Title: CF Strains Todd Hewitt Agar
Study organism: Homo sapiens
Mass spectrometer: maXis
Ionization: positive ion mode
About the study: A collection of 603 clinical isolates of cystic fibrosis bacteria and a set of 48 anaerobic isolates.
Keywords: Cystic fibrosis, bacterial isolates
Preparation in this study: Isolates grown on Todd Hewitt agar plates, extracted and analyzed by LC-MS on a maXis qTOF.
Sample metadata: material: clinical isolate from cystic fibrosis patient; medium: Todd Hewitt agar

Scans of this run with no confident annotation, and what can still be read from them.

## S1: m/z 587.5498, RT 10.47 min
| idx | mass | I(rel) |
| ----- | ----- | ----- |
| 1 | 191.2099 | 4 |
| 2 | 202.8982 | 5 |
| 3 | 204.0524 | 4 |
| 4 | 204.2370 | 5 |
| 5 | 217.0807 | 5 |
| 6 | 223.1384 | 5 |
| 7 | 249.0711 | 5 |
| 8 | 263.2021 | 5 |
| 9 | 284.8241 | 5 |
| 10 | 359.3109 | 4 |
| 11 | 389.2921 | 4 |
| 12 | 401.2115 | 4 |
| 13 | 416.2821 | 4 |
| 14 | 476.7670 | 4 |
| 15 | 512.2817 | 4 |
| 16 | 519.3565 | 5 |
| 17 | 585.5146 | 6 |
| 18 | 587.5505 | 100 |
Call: Best ion formula, uncertain: C36H72N2NaO2+. Another ion of the same compound would help confirm this.

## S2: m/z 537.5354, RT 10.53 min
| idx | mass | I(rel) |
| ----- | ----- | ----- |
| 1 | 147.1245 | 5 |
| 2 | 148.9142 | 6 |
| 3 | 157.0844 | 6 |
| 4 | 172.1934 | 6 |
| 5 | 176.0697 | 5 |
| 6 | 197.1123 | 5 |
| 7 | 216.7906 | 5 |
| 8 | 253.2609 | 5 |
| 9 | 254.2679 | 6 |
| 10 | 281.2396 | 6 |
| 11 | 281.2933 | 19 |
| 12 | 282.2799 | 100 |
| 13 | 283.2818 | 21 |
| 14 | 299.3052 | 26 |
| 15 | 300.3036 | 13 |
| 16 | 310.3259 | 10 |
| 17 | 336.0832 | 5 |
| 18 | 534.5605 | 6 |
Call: C34H69N2O2+; most likely C34H68N2O2 as [M+H]+. No structure assigned.
Peak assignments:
m/z 253.2609 C16H33N2+
m/z 281.2933 C18H37N2+
m/z 282.2799 C18H36NO+
m/z 299.3052 C18H39N2O+
Structure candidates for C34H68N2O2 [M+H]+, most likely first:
N-[2-(hexadecanoylamino)ethyl]hexadecanamide, CCCCCCCCCCCCCCCC(=O)NCCNC(=O)CCCCCCCCCCCCCCC: 0.38
2-hexyl-N-[2-(2-hexyldecanoylamino)ethyl]decanamide, CCCCCCCCC(CCCCCC)C(=O)NCCNC(=O)C(CCCCCC)CCCCCCCC: 0.03
other: 0.59

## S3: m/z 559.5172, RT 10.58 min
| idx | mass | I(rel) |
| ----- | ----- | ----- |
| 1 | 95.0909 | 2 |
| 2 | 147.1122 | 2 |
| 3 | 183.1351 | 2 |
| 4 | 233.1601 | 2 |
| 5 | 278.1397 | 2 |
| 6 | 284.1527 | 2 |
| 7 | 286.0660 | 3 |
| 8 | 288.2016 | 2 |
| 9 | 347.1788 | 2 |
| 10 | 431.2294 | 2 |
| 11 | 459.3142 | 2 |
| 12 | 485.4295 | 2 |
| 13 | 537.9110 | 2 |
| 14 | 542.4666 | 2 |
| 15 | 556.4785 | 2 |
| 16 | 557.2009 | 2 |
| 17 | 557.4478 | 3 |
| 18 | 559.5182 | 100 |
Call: Best ion formula, uncertain: C34H68N2NaO2+. Another ion of the same compound would help confirm this.

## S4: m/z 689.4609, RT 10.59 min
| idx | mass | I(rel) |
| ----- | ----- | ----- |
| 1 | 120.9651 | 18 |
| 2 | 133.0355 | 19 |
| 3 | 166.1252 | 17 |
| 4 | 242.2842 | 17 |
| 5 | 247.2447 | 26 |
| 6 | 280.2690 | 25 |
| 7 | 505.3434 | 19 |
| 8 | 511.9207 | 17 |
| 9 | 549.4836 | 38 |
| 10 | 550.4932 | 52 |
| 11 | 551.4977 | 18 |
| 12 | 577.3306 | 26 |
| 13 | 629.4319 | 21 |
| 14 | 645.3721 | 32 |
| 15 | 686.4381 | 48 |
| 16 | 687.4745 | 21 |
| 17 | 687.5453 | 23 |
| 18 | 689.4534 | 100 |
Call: Not annotated.

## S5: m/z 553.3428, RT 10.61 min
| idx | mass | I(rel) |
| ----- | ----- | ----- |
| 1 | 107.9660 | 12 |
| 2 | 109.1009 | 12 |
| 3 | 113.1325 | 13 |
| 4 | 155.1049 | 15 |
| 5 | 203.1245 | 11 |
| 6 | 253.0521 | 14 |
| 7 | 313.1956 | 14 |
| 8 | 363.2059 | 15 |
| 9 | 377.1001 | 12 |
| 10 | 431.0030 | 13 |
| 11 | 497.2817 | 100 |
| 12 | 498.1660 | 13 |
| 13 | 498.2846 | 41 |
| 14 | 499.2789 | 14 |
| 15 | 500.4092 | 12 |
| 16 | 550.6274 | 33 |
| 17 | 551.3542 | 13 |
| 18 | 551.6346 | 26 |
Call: Neutral losses: C4H8 to 497.2817. By mass alone: 113.1325 C8H17+, 109.1009 C8H13+.

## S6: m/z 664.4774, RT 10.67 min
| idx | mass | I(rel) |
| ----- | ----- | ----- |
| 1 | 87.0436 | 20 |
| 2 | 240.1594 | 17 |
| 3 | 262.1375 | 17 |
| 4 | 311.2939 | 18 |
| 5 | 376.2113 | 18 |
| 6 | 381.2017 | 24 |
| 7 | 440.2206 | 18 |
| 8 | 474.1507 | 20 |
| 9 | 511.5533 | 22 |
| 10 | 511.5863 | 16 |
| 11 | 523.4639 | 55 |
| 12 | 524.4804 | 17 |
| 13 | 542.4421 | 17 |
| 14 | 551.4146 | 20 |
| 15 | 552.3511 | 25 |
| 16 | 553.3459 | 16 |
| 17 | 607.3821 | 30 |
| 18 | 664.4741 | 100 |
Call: By mass alone: 87.0436 C4H7O2+.

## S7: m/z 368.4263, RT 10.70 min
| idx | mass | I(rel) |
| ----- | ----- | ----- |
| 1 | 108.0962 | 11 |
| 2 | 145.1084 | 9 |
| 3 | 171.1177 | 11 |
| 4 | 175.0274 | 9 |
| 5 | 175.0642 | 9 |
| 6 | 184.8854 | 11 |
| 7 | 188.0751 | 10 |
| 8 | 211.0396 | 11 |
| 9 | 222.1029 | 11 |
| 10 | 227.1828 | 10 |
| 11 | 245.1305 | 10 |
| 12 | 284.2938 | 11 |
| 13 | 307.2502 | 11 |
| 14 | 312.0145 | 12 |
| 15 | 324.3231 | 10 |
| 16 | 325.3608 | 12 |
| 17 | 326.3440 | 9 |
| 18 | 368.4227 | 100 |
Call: Composition C25H54N+; not identified further. A better scan would help confirm this.

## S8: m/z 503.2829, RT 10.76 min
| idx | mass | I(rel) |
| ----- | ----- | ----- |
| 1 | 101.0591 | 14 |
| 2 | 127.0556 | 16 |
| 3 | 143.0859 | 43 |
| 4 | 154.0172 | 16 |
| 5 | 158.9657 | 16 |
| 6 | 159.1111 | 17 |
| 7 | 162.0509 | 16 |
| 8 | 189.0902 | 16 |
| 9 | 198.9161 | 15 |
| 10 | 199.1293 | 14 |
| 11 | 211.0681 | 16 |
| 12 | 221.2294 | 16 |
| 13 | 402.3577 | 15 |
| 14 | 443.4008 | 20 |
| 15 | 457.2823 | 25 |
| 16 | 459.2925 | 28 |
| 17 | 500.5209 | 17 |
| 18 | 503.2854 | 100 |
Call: Neutral losses: CO2 to 459.2925. By mass alone: 143.0859 C11H11+.

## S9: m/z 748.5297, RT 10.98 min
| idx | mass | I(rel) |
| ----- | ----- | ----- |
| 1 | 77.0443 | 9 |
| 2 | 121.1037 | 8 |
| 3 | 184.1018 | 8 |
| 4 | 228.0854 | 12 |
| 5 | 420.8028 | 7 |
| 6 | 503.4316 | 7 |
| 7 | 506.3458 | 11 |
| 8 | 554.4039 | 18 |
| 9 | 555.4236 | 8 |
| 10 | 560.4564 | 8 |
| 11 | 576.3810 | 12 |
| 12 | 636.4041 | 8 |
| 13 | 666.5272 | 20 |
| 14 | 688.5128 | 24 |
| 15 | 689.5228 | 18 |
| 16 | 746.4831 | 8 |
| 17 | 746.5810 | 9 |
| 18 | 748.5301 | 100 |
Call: Best ion formula, uncertain: C41H75NNaO9+. Another ion of the same compound would help confirm this.
Peak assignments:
m/z 576.3810 C31H55NNaO7+ (C10H20O2 lost)
m/z 636.4041 C33H59NNaO9+ (C8H16 lost)
m/z 748.5301 C41H75NNaO9+ precursor

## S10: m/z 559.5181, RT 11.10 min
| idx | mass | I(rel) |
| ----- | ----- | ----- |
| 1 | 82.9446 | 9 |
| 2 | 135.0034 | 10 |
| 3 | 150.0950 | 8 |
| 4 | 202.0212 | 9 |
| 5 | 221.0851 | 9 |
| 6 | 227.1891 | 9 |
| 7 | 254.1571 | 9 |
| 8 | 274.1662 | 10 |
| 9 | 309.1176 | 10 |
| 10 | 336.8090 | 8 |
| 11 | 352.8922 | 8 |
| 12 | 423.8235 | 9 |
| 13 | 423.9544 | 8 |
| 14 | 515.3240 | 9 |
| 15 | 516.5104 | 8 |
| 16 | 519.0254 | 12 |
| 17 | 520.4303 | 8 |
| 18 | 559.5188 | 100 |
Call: Best ion formula, uncertain: C34H68N2NaO2+. Another ion of the same compound would help confirm this.

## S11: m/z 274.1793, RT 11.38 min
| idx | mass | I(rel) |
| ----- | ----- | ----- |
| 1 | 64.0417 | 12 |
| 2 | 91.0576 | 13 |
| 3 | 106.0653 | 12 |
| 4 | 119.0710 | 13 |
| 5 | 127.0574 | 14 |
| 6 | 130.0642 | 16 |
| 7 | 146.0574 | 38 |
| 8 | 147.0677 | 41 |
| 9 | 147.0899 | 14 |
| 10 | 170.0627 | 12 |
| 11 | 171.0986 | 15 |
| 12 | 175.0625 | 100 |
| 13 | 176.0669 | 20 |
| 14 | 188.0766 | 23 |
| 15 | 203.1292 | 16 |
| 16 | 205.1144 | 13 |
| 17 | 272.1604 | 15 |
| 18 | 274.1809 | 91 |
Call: C17H24NO2+; most likely C17H23NO2 as [M+H]+. No structure assigned.

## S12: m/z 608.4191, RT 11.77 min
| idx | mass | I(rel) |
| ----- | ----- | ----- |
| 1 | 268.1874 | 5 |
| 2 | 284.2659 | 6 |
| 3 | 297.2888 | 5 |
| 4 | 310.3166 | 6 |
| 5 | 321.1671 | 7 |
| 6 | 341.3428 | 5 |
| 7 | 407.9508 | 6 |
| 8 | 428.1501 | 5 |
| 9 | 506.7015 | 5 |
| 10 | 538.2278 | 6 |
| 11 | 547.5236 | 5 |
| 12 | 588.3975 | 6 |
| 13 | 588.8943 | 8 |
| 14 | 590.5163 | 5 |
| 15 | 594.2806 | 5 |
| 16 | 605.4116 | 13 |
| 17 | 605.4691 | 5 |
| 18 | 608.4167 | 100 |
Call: Best ion formula, uncertain: C38H55N3NaO2+. Another ion of the same compound would help confirm this.

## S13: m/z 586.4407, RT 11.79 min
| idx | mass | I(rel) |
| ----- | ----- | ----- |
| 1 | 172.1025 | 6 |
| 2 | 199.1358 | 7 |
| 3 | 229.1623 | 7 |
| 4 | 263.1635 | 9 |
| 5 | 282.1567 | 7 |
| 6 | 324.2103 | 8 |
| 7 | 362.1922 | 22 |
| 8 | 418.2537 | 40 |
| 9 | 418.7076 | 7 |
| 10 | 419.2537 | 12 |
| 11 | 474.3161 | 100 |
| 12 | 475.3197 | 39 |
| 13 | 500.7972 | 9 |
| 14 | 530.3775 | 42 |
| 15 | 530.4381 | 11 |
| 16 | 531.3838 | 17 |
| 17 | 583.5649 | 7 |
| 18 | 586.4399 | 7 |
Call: Best ion formula, uncertain: C38H56N3O2+. A better scan would help confirm this.

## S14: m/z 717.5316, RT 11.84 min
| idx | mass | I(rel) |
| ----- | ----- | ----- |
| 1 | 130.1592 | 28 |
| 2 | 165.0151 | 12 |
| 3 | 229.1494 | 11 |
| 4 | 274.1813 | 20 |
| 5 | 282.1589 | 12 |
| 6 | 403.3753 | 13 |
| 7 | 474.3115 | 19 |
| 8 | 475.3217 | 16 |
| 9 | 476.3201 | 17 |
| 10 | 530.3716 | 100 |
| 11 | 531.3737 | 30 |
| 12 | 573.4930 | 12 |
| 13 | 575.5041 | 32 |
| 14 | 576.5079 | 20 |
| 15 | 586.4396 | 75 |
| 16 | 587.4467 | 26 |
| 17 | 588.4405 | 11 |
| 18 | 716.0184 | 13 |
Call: Neutral losses: C2H8NO4P to 576.5079. By mass alone: 130.1592 C8H20N+.

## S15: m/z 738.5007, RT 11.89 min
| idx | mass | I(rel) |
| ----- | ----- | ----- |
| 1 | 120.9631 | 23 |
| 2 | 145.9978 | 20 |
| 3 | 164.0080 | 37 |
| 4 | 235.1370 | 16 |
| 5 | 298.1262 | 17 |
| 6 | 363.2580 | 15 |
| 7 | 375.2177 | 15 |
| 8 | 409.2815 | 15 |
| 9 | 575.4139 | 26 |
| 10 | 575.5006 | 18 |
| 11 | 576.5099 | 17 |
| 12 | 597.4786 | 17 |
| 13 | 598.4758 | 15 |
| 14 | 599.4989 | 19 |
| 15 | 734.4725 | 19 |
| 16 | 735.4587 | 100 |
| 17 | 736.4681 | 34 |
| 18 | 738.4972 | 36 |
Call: Best ion formula, uncertain: C39H74NNaO8P+. Another ion of the same compound would help confirm this.

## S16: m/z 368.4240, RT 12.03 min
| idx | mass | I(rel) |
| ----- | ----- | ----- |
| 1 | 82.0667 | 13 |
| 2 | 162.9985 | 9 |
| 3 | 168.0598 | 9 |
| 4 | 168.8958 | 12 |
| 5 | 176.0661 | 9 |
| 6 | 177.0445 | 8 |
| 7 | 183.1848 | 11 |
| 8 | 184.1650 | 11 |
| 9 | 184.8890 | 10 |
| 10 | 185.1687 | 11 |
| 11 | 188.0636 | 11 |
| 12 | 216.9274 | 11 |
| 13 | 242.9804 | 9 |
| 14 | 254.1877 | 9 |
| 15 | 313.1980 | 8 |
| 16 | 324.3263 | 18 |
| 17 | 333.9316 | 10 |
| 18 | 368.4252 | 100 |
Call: Best ion formula, uncertain: C25H54N+. A better scan would help confirm this.

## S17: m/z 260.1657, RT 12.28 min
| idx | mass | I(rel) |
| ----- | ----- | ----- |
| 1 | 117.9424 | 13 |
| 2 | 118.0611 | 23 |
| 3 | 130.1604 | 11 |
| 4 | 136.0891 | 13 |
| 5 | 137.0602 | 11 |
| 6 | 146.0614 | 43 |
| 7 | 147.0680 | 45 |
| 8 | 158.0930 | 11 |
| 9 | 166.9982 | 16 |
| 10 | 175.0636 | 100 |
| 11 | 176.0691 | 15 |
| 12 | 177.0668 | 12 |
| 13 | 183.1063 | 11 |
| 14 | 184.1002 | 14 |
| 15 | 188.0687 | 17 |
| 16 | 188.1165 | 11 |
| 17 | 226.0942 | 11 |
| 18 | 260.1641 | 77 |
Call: Tentatively 2-heptyl-3-hydroxy-4(1H)-Quinolone, CCCCCCCc1nc2ccccc2c(O)c1O or a related isomer (C16H21NO2, [M+H]+).

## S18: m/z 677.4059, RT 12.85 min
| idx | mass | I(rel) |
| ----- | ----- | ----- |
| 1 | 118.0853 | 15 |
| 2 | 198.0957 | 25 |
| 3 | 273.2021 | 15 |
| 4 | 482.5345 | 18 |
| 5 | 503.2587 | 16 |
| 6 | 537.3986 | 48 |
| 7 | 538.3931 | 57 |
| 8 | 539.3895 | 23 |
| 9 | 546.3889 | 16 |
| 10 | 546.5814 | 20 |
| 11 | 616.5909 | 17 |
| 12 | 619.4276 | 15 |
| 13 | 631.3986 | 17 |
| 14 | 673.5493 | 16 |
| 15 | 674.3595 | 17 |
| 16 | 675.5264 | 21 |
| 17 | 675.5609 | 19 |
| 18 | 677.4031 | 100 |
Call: Neutral losses: CH2O2 to 631.3986. By mass alone: 118.0853 C5H12NO2+.

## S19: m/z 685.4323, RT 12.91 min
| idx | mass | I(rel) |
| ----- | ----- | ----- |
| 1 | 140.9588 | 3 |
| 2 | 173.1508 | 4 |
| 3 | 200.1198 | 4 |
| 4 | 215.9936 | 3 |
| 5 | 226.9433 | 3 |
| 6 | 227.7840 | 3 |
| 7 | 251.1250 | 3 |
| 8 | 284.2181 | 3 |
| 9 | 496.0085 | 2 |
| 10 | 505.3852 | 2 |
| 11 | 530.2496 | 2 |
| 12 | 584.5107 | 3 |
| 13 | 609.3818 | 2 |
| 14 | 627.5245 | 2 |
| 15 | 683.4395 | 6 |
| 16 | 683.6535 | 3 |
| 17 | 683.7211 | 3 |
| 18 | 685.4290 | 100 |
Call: Composition C42H63NaO4P+; not identified further. Another ion of the same compound would help confirm this.

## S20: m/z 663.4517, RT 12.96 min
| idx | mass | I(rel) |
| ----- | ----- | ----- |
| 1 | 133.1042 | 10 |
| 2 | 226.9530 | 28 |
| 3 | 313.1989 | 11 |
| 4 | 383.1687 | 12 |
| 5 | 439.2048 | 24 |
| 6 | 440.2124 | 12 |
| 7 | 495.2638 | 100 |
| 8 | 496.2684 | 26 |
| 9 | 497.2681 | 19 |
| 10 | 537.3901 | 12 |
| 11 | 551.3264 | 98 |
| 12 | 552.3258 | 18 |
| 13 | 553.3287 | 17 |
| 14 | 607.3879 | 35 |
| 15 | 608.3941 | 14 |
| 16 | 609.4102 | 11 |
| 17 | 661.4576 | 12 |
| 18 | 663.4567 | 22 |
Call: Tentatively Tris(2,4-di-tert-butylphenyl)phosphate, CC(C)(C)c1ccc(OP(=O)(Oc2ccc(C(C)(C)C)cc2C(C)(C)C)Oc2ccc(C(C)(C)C)cc2C(C)(C)C)c(C(C)(C)C)c1 or a related isomer (C42H63O4P, [M+H]+). Class: Organic phosphoric acids and derivatives.
Peak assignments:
m/z 439.2048 C26H32O4P+
m/z 495.2638 C30H40O4P+ (C12H24 lost)
m/z 551.3264 C34H48O4P+ (C8H16 lost)
m/z 607.3879 C38H56O4P+ (C4H8 lost)
m/z 663.4567 C42H64O4P+ precursor
Structure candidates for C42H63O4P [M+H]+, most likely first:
Tris(2,4-di-tert-butylphenyl)phosphate, CC(C)(C)c1ccc(OP(=O)(Oc2ccc(C(C)(C)C)cc2C(C)(C)C)Oc2ccc(C(C)(C)C)cc2C(C)(C)C)c(C(C)(C)C)c1: 0.43
tris(2,6-ditert-butylphenyl) phosphate, CC(C)(C)c1cccc(C(C)(C)C)c1OP(=O)(Oc1c(C(C)(C)C)cccc1C(C)(C)C)Oc1c(C(C)(C)C)cccc1C(C)(C)C: 0.05
tris(2,5-ditert-butylphenyl) phosphate, CC(C)(C)c1ccc(C(C)(C)C)c(OP(=O)(Oc2cc(C(C)(C)C)ccc2C(C)(C)C)Oc2cc(C(C)(C)C)ccc2C(C)(C)C)c1: 0.03
other: 0.49

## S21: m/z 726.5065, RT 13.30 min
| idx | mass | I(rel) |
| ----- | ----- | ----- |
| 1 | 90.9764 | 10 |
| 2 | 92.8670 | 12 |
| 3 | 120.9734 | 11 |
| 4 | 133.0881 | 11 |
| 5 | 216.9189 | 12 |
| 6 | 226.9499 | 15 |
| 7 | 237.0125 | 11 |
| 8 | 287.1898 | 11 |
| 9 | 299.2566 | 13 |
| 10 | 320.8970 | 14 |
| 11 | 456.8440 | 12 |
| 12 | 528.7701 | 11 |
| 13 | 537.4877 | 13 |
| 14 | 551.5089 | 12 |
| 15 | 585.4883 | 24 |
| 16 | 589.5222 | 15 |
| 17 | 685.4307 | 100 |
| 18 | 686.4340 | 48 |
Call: Best ion formula, uncertain: C40H73NO8P+. Some main peaks are unassigned, so the spectrum may be mixed.
